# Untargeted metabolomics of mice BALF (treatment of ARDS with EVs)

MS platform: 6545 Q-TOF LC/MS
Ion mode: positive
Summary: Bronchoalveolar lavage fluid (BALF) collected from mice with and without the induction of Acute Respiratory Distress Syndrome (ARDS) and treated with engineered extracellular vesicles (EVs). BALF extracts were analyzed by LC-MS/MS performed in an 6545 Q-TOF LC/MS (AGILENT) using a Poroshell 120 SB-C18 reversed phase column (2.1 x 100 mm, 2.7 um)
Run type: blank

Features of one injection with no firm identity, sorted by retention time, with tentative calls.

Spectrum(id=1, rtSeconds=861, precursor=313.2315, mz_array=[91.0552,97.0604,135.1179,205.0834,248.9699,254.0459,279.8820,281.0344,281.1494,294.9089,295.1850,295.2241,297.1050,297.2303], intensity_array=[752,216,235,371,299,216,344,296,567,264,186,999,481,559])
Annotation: Formula: undetermined. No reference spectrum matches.

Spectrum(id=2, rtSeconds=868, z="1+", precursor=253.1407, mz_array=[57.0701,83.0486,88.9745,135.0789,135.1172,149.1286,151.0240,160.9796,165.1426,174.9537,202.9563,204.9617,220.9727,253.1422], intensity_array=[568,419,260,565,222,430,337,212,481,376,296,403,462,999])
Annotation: Formula: undetermined. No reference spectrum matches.

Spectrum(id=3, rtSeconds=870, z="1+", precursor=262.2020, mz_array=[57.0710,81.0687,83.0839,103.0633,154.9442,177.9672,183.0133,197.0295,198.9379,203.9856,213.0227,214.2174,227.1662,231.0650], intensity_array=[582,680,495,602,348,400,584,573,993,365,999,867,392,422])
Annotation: Assigned ions: 227.1662 C13H23O3+, 57.0710 C4H9+. Tentative composition C13H28NO4+. Much of the strong signal is not assigned to this ion.
